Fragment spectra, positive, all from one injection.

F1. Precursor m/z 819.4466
m/z=269.0683; abundance=2 / m/z=335.0305; abundance=1 / m/z=343.0667; abundance=1; label=C14H15O10+ / m/z=361.0748; abundance=15 / m/z=362.0823; abundance=2 / m/z=819.4482; abundance=100; label=C42H68NaO14+ precursor
ID: [M+Na]+ of C42H68O14; a weak lead is Soyasaponin III, CC1(C)CC(O)C2(C)CCC3(C)C(=CCC4C5(C)CCC(OC6OC(C(=O)O)C(O)C(O)C6OC6OC(CO)C(O)C(O)C6O)C(C)(CO)C5CCC43C)C2C1 or something close to it. Class: Prenol lipids. (p = 0.58). Observed at 355 s.
Ranked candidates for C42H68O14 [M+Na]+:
  Soyasaponin III, CC1(C)CC(O)C2(C)CCC3(C)C(=CCC4C5(C)CCC(OC6OC(C(=O)O)C(O)C(O)C6OC6OC(CO)C(O)C(O)C6O)C(C)(CO)C5CCC43C)C2C1: 58%
  CC1(C)CC2C3=CCC4C5(C)CCC(OC6OC(C(=O)O)C(O)C(O)C6OC6OC(CO)C(O)C(O)C6O)C(C)(CO)C5CCC4(C)C3(C)CCC2(C)CC1O: 6%
  CC1(C)CCC2(CO)C(O)CC3(C)C(=CCC4C5(C)CCC(OC6OC(C(=O)O)C(O)C(O)C6OC6OC(CO)C(O)C(O)C6O)C(C)(C)C5CCC43C)C2C1: 6%
  none of these: 30%

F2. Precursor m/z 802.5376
m/z=86.0960; abundance=10; label=C5H12N+ / m/z=146.9828; abundance=100 / m/z=164.9883; abundance=6 / m/z=184.0754; abundance=7; label=C12H10NO+ / m/z=307.2664; abundance=6 / m/z=597.4907; abundance=26 / m/z=598.5025; abundance=8 / m/z=619.4719; abundance=63 / m/z=620.4767; abundance=26 / m/z=623.5032; abundance=19 / m/z=743.4614; abundance=43; label=C41H69NaO8P+ (C3H9N lost) / m/z=744.4645; abundance=24 / m/z=747.4904; abundance=20; label=C41H73NaO8P+ (C3H5N lost) / m/z=802.5364; abundance=63; label=C44H78NNaO8P+ precursor
ID: Ion formula C44H78NNaO8P+; adduct and structure open. Class: Glycerophospholipids. (p = 0.99). Observed at 741 s.

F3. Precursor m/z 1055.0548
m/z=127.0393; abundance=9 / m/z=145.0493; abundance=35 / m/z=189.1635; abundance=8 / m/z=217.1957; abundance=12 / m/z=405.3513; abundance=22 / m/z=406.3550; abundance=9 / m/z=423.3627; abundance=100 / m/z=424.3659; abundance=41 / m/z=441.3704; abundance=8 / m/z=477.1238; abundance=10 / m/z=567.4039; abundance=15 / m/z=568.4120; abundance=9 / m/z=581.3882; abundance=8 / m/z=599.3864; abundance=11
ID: Low-mass fragments fit 127.0393 C6H7O3+. No confident formula. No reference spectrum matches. Observed at 370 s.

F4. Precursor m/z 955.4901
m/z=129.0539; abundance=11; label=C6H9O3+ / m/z=141.0187; abundance=22; label=C6H5O4+ / m/z=147.0641; abundance=9 / m/z=159.0297; abundance=12; label=C6H7O5+ / m/z=261.1848; abundance=8; label=C17H25O2+ / m/z=423.3643; abundance=10; label=C30H47O+ / m/z=435.3275; abundance=19; label=C30H43O2+ / m/z=437.3422; abundance=42; label=C30H45O2+ / m/z=438.3442; abundance=11 / m/z=439.3593; abundance=14; label=C30H47O2+ / m/z=453.3359; abundance=23; label=C30H45O3+ / m/z=455.3521; abundance=100; label=C30H47O3+ / m/z=456.3582; abundance=35 / m/z=613.3715; abundance=8; label=C36H53O8+
ID: C48H75O19+; most likely C48H74O19 as [M+H]+. No structure assigned. (p = 0.75). Observed at 337 s.
Ranked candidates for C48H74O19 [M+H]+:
  CC1OC(OC2C(OC3C(OC4CCC5(C)C(CCC6(C)C5CC=C5C7CC(C)(C(=O)O)CCC7(C)CCC56C)C4(C)C)OC(C(=O)O)C(O)C3O)OC(C(=O)O)C(O)C2O)C(O)C(O)C1O: 6%
  CC1OC(OC2C(OC3C(OC4CCC5(C)C(CCC6(C)C5CC=C5C7CC8(C)CC(OC8=O)C7(C)CCC56C)C4(C)CO)OC(C(=O)O)C(O)C3O)OC(CO)C(O)C2O)C(O)C(O)C1O: 4%
  none of these: 90%

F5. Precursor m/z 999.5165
m/z=129.0543; abundance=7; label=C6H9O3+ / m/z=141.0185; abundance=8; label=C6H5O4+ / m/z=147.0649; abundance=7; label=C6H11O4+ / m/z=177.1647; abundance=5; label=C13H21+ / m/z=203.1810; abundance=7 / m/z=217.1940; abundance=6 / m/z=405.3518; abundance=19; label=C30H45+ / m/z=406.3559; abundance=7 / m/z=423.3619; abundance=100; label=C30H47O+ / m/z=424.3659; abundance=33 / m/z=425.3658; abundance=6 / m/z=527.3754; abundance=8 / m/z=581.3841; abundance=8; label=C36H53O6+ / m/z=599.3947; abundance=7; label=C36H55O7+
ID: C50H79O20+; most likely C50H78O20 as [M+H]+. No structure assigned. (p = 0.81). Observed at 339 s.

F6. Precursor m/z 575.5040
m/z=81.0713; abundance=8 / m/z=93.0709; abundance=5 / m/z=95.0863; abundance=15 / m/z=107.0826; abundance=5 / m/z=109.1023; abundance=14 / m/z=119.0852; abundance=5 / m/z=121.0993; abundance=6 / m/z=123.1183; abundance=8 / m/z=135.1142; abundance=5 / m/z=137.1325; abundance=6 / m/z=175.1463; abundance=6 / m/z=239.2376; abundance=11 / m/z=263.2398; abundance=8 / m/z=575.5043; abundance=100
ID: Tentative composition C37H67O4+. The call may need more than this one scan. Observed at 558 s.

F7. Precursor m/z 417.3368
m/z=137.0587; abundance=8 / m/z=149.0968; abundance=6; label=C10H13O+ / m/z=150.0657; abundance=7 / m/z=151.0756; abundance=100; label=C9H11O2+ / m/z=152.0772; abundance=16 / m/z=153.0542; abundance=82; label=C8H9O3+ / m/z=154.0584; abundance=8 / m/z=163.0771; abundance=7 / m/z=177.0915; abundance=15; label=C11H13O2+ / m/z=191.1057; abundance=21; label=C12H15O2+ / m/z=193.0847; abundance=8 / m/z=205.1216; abundance=7; label=C13H17O2+ / m/z=414.3500; abundance=7 / m/z=415.3526; abundance=7
ID: C27H45O3+; most likely C27H44O3 as [M+H]+. No structure assigned. This scan alone may not settle the call. (p = 0.88). Observed at 625 s.
Ranked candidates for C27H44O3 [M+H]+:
  Octadecyl cis-p-coumarate, CCCCCCCCCCCCCCCCCCOC(=O)C=Cc1ccc(O)cc1: 32%
  3-(4-octadecoxyphenyl)prop-2-enoic acid, CCCCCCCCCCCCCCCCCCOc1ccc(C=CC(=O)O)cc1: 5%
  none of these: 63%

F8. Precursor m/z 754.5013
m/z=133.1019; abundance=7; label=C10H13+ / m/z=149.1348; abundance=8 / m/z=184.0715; abundance=13 / m/z=259.2039; abundance=9 / m/z=304.2645; abundance=13; label=C20H34NO+ / m/z=315.2336; abundance=12; label=C21H31O2+ / m/z=335.2599; abundance=10 / m/z=593.4539; abundance=16 / m/z=594.4597; abundance=8 / m/z=595.4729; abundance=100 / m/z=596.4750; abundance=51 / m/z=597.4785; abundance=17 / m/z=611.4677; abundance=44 / m/z=612.4710; abundance=22
ID: Tentative composition C41H73NO9P+. This scan alone may not settle the call. (p = 0.85). Observed at 532 s.

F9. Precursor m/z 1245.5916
m/z=109.0288; abundance=31; label=C6H5O2+ / m/z=127.0382; abundance=7; label=C6H7O3+ / m/z=141.0172; abundance=6 / m/z=169.0497; abundance=100; label=C8H9O4+ / m/z=170.0530; abundance=8 / m/z=211.0594; abundance=11; label=C10H11O5+ / m/z=271.0804; abundance=15; label=C12H15O7+ / m/z=331.1037; abundance=61; label=C14H19O9+ / m/z=332.1065; abundance=10 / m/z=421.3474; abundance=17; label=C30H45O+ / m/z=439.3574; abundance=21; label=C30H47O2+ / m/z=440.3602; abundance=8 / m/z=457.3663; abundance=14; label=C30H49O3+ / m/z=458.3711; abundance=5
ID: [M+H]+ of C60H92O27; a weak lead is Soyasaponin Ah, CC(=O)OCC1OC(OC2C(O)COC(OC3C(O)C(C)(C)CC4C5=CCC6C7(C)CCC(OC8OC(C(=O)O)C(O)C(O)C8OC8OCC(O)C(O)C8O)C(C)(CO)C7CCC6(C)C5(C)CCC43C)C2O)C(OC(C)=O)C(OC(C)=O)C1OC(C)=O or something close to it. Class: Prenol lipids. (p = 0.69). Observed at 337 s.
Ranked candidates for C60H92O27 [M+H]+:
  Soyasaponin Ah, CC(=O)OCC1OC(OC2C(O)COC(OC3C(O)C(C)(C)CC4C5=CCC6C7(C)CCC(OC8OC(C(=O)O)C(O)C(O)C8OC8OCC(O)C(O)C8O)C(C)(CO)C7CCC6(C)C5(C)CCC43C)C2O)C(OC(C)=O)C(OC(C)=O)C1OC(C)=O: 69%
  none of these: 31%

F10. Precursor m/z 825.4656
m/z=141.0167; abundance=24 / m/z=159.0294; abundance=15; label=C6H7O5+ / m/z=163.0606; abundance=10; label=C6H11O5+ / m/z=184.0721; abundance=8 / m/z=201.1643; abundance=8; label=C15H21+ / m/z=203.1819; abundance=11 / m/z=217.2031; abundance=10 / m/z=275.2090; abundance=8 / m/z=405.3506; abundance=25; label=C30H45+ / m/z=406.3577; abundance=9 / m/z=423.3629; abundance=100; label=C30H47O+ / m/z=424.3690; abundance=33 / m/z=469.3689; abundance=16; label=C31H49O3+ / m/z=599.3987; abundance=8; label=C29H59O12+
ID: C43H69O15+; most likely C43H68O15 as [M+H]+. No structure assigned. (p = 0.75). Observed at 394 s.

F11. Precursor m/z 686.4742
m/z=95.0859; abundance=8; label=C7H11+ / m/z=121.0999; abundance=9 / m/z=149.1337; abundance=7 / m/z=184.0731; abundance=6; label=C5H15NO4P+ / m/z=262.2453; abundance=8 / m/z=263.2389; abundance=6 / m/z=280.2640; abundance=10; label=C18H34NO+ / m/z=341.3047; abundance=7; label=C21H41O3+ / m/z=545.4548; abundance=100; label=C35H61O4+ / m/z=546.4646; abundance=47; label=C31H65NO4P+ / m/z=547.4581; abundance=8 / m/z=664.6237; abundance=8 / m/z=665.6334; abundance=19 / m/z=684.4674; abundance=6
ID: Tentative composition C37H69NO8P+. (p = 0.87). Observed at 595 s.

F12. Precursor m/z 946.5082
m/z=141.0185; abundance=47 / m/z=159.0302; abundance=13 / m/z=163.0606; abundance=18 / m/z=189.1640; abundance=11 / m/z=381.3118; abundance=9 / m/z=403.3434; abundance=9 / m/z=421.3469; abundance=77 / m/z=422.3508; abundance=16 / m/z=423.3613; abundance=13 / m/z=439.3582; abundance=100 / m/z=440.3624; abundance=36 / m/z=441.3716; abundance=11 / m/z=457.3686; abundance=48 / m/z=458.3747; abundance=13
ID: Low-mass fragments fit 141.0185 C6H5O4+. No confident formula. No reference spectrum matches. Observed at 334 s.

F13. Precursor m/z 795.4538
m/z=141.0179; abundance=38; label=C6H5O4+ / m/z=145.0492; abundance=7; label=C6H9O4+ / m/z=159.0293; abundance=9; label=C6H7O5+ / m/z=163.0600; abundance=10; label=C6H11O5+ / m/z=201.1642; abundance=9; label=C15H21+ / m/z=215.1798; abundance=8; label=C16H23+ / m/z=219.1754; abundance=16; label=C15H23O+ / m/z=245.1906; abundance=18; label=C17H25O+ / m/z=381.3148; abundance=12; label=C27H41O+ / m/z=409.3472; abundance=8; label=C29H45O+ / m/z=421.3474; abundance=49; label=C30H45O+ / m/z=422.3499; abundance=19 / m/z=439.3571; abundance=100; label=C30H47O2+ / m/z=440.3609; abundance=32
ID: [M+H]+ of C42H66O14; probably CC1(C)CC(=O)C2(C)CCC3(C)C(=CCC4C5(C)CCC(OC6OC(C(=O)O)C(O)C(O)C6OC6OC(CO)C(O)C(O)C6O)C(C)(CO)C5CCC43C)C2C1 or a near isomer. (p = 0.87). Observed at 366 s.

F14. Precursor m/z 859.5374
m/z=109.0981; abundance=3 / m/z=123.1173; abundance=3 / m/z=135.1177; abundance=3 / m/z=184.0725; abundance=6 / m/z=263.2360; abundance=6; label=C18H31O+ / m/z=264.2379; abundance=3 / m/z=283.0197; abundance=13 / m/z=337.2737; abundance=7; label=C21H37O3+ / m/z=573.4865; abundance=3 / m/z=574.4995; abundance=3 / m/z=599.5038; abundance=100; label=C39H67O4+ / m/z=600.5064; abundance=51 / m/z=601.5152; abundance=9 / m/z=856.5033; abundance=5
ID: A weak lead: PI 36:4, C45H79O13P, [M+H]+. (p = 0.59). Observed at 498 s.

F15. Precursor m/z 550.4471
m/z=100.0762; abundance=2; label=C5H10NO+ / m/z=109.0992; abundance=3 / m/z=437.1849; abundance=2 / m/z=472.4176; abundance=5 / m/z=473.4294; abundance=3 / m/z=532.3132; abundance=2 / m/z=532.4376; abundance=51; label=C33H58NO4+ (H2O lost) / m/z=533.4418; abundance=21 / m/z=534.4416; abundance=5 / m/z=550.4467; abundance=100; label=C33H60NO5+ precursor
ID: Tentative composition C33H60NO5+. (p = 0.82). Observed at 410 s.

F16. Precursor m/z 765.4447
m/z=141.0175; abundance=38; label=C6H5O4+ / m/z=161.1326; abundance=10; label=C12H17+ / m/z=175.1460; abundance=11 / m/z=177.1645; abundance=12; label=C13H21+ / m/z=203.1753; abundance=12 / m/z=207.1745; abundance=10; label=C14H23O+ / m/z=219.1751; abundance=19; label=C15H23O+ / m/z=245.1916; abundance=36 / m/z=421.3492; abundance=58 / m/z=422.3528; abundance=30; label=C30H46O+• / m/z=423.3602; abundance=12; label=C30H47O+ / m/z=439.3568; abundance=100; label=C30H47O2+ / m/z=440.3608; abundance=30 / m/z=441.3595; abundance=10
ID: C41H65O13+; most likely C41H64O13 as [M+H]+. No structure assigned. (p = 0.74). Observed at 371 s.

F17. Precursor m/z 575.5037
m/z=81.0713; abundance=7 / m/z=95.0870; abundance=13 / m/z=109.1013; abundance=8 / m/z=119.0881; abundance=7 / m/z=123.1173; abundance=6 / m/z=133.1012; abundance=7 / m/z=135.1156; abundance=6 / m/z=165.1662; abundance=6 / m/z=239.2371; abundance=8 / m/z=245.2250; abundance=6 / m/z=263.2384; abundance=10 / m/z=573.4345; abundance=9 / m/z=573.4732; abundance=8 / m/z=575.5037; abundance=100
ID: Tentative composition C37H67O4+. This scan alone may not settle the call. Observed at 591 s.

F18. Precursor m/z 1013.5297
m/z=129.0547; abundance=11; label=C6H9O3+ / m/z=141.0176; abundance=10; label=C6H5O4+ / m/z=147.0651; abundance=13; label=C6H11O4+ / m/z=163.0591; abundance=7; label=C6H11O5+ / m/z=203.1803; abundance=9; label=C15H23+ / m/z=217.1938; abundance=10 / m/z=405.3515; abundance=16; label=C30H45+ / m/z=423.3631; abundance=100; label=C30H47O+ / m/z=424.3662; abundance=31 / m/z=481.3682; abundance=11; label=C32H49O3+ / m/z=493.3689; abundance=22; label=C33H49O3+ / m/z=494.3705; abundance=7 / m/z=511.3778; abundance=30; label=C33H51O4+ / m/z=512.3830; abundance=11
ID: C51H81O20+; most likely C51H80O20 as [M+H]+. No structure assigned. Class: Prenol lipids. (p = 0.80). Observed at 350 s.
Ranked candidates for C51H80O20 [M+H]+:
  CC1OC(OC2C(OC3C(OC4CCC5(C)C(CCC6(C)C5CC=C5C7CC(C)(C)CC(OC=CC(=O)O)C7(C)CCC56C)C4(C)CO)OC(C(=O)O)C(O)C3O)OC(CO)C(O)C2O)C(O)C(O)C1O: 45%
  none of these: 55%

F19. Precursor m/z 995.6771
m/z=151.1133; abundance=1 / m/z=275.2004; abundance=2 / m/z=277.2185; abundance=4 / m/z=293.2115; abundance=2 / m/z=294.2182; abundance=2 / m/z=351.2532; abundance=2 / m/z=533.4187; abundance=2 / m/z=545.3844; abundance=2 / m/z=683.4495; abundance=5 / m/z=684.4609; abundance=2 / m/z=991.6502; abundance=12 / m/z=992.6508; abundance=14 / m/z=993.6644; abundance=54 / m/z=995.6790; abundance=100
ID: Tentative composition C54H100KO13+. This ion alone may not settle the call. Observed at 608 s.

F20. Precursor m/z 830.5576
m/z=184.0734; abundance=100 / m/z=185.0771; abundance=5 / m/z=573.4904; abundance=8; label=C37H65O4+ / m/z=574.4877; abundance=3 / m/z=647.4822; abundance=25; label=C39H68O5P+ / m/z=648.4897; abundance=9 / m/z=649.4918; abundance=3 / m/z=771.4800; abundance=26; label=C39H73NaO11P+ (C3H9N lost) / m/z=772.4840; abundance=11 / m/z=773.4871; abundance=3 / m/z=816.5660; abundance=2 / m/z=828.5329; abundance=4 / m/z=829.0258; abundance=2 / m/z=830.5516; abundance=28; label=C42H82NNaO11P+ precursor
ID: Tentative composition C42H82NNaO11P+. (p = 0.81). Observed at 483 s.

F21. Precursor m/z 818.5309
m/z=146.9812; abundance=7; label=C2H5NaO4P+ / m/z=184.0737; abundance=100 / m/z=185.0763; abundance=10 / m/z=186.0771; abundance=3 / m/z=277.2162; abundance=3 / m/z=635.4666; abundance=60 / m/z=636.4695; abundance=23 / m/z=637.4822; abundance=11 / m/z=638.4844; abundance=5 / m/z=759.4597; abundance=28; label=C41H69NaO9P+ (C3H9N lost) / m/z=760.4610; abundance=15 / m/z=761.4706; abundance=7; label=C41H71NaO9P+ (C3H7N lost) / m/z=816.5679; abundance=6 / m/z=818.5301; abundance=30; label=C44H78NNaO9P+ precursor
ID: Tentative composition C44H78NNaO9P+. (p = 0.83). Observed at 562 s.

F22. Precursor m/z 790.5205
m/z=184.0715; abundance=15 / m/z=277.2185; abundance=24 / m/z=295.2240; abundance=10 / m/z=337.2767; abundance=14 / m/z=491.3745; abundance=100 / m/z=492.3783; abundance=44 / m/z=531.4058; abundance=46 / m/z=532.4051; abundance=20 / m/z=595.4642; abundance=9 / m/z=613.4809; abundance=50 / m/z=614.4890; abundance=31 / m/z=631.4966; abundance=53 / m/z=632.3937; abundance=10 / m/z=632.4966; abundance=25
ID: Mass differences fit C6H8O6 to 614.4890. No confident formula. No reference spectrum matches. Observed at 462 s.

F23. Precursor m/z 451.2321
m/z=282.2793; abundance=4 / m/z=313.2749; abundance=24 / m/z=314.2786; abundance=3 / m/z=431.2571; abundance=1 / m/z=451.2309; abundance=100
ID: Tentative composition C22H36NaO8+. This ion alone may not settle the call. Observed at 417 s.

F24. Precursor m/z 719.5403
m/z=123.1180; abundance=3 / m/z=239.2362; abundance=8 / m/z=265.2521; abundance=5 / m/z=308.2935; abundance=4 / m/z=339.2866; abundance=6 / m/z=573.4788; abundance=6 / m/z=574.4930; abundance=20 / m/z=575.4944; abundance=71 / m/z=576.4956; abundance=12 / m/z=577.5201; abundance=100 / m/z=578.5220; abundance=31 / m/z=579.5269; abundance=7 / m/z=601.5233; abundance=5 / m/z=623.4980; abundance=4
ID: A weak lead: PE 34:1, C39H76NO8P, [M+H]+. The selected precursor is its M+1 isotope peak. (p = 0.59). Observed at 660 s.

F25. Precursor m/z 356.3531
m/z=70.0661; abundance=1; label=C4H8N+ / m/z=83.0858; abundance=1; label=C6H11+ / m/z=88.0756; abundance=3; label=C4H10NO+ / m/z=97.1012; abundance=1; label=C7H13+ / m/z=102.0907; abundance=1; label=C5H12NO+ / m/z=106.0868; abundance=4; label=C4H12NO2+ / m/z=312.3274; abundance=1; label=C20H42NO+ (C2H4O lost) / m/z=338.3429; abundance=11; label=C22H44NO+ (H2O lost) / m/z=339.3462; abundance=3 / m/z=356.3529; abundance=100; label=C22H46NO2+ precursor
ID: [M+H]+ of C22H45NO2; a weak lead is n-oleyldiethanolamine, CCCCCCCCC=CCCCCCCCCN(CCO)CCO or something close to it. (p = 0.55). Observed at 436 s.
Ranked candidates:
  n-oleyldiethanolamine, CCCCCCCCC=CCCCCCCCCN(CCO)CCO as [M+H]+: 55%
  16-cyclohexylhexadecanoic acid, O=C(O)CCCCCCCCCCCCCCCC1CCCCC1 as [M+NH4]+: 8%
  none of these: 37%

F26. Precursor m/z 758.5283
m/z=184.0730; abundance=100; label=C5H15NO4P+ / m/z=306.2788; abundance=5; label=C20H36NO+ / m/z=337.2741; abundance=7; label=C21H37O3+ / m/z=339.2899; abundance=7; label=C21H39O3+ / m/z=517.4216; abundance=7 / m/z=575.5043; abundance=6; label=C37H67O4+ / m/z=599.5050; abundance=24; label=C39H67O4+ / m/z=600.5073; abundance=13 / m/z=601.5233; abundance=25 / m/z=602.5219; abundance=8 / m/z=615.4932; abundance=12; label=C39H68O3P+ / m/z=617.5172; abundance=47; label=C39H69O5+ / m/z=618.5171; abundance=15 / m/z=756.5599; abundance=11
ID: Tentative composition C41H77NO9P+. Class: Glycerophospholipids. (p = 0.86). Observed at 603 s.

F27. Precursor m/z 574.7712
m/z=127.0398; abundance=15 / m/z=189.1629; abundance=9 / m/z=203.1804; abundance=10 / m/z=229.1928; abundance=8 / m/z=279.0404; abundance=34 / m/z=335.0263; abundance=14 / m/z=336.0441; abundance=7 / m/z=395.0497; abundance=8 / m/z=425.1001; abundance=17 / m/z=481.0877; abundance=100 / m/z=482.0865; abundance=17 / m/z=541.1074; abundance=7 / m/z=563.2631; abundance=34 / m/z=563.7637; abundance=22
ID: Low-mass fragments fit 127.0398 C6H7O3+. No confident formula. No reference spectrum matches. Observed at 367 s.

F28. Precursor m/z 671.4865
m/z=227.1326; abundance=3 / m/z=261.2355; abundance=3 / m/z=282.2801; abundance=7 / m/z=313.2673; abundance=2 / m/z=333.2025; abundance=14; label=C18H30NaO4+ / m/z=334.2090; abundance=4 / m/z=339.2845; abundance=4 / m/z=341.3033; abundance=3; label=C21H41O3+ / m/z=389.2328; abundance=7; label=C23H33O5+ / m/z=573.4819; abundance=4 / m/z=574.4913; abundance=3 / m/z=575.5034; abundance=6 / m/z=669.4637; abundance=2 / m/z=671.4872; abundance=100; label=C39H68NaO7+ precursor
ID: Tentative composition C39H68NaO7+. This ion alone may not settle the call. (p = 0.56). Observed at 631 s.

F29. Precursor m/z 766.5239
m/z=184.0753; abundance=13; label=C12H10NO+ / m/z=277.2159; abundance=24; label=C18H29O2+ / m/z=313.2758; abundance=21; label=C22H35N+• / m/z=351.2536; abundance=12; label=C21H35O4+ / m/z=467.3748; abundance=95; label=C28H51O5+ / m/z=468.3784; abundance=29 / m/z=507.4051; abundance=100; label=C31H55O5+ / m/z=508.4080; abundance=41 / m/z=589.4822; abundance=81; label=C37H65O5+ / m/z=590.4861; abundance=34 / m/z=607.4932; abundance=63; label=C37H67O6+ / m/z=608.3939; abundance=11; label=C30H59NO9P+ / m/z=608.4992; abundance=30 / m/z=630.4130; abundance=12
ID: A weak lead: PE 34:1;O3, C39H76NO11P, [M+H]+. (p = 0.58). Observed at 481 s.

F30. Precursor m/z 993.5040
m/z=129.0518; abundance=1; label=C4H10NaO3+ / m/z=423.3688; abundance=1 / m/z=445.1298; abundance=1 / m/z=507.1322; abundance=8 / m/z=508.1330; abundance=1 / m/z=993.5037; abundance=100; label=C49H78NaO19+ precursor
ID: Tentative composition C49H78NaO19+. (p = 0.81). Observed at 385 s.

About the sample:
Source given for the study: food metagenome
Instrument: maXis
Extract: ethanol-water
Method: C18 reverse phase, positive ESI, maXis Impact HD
Material: food
Title: GFOP - Food - Plate1-26;28
Tags: Food, Global FoodOmics, GFOP, Beverage
MassIVE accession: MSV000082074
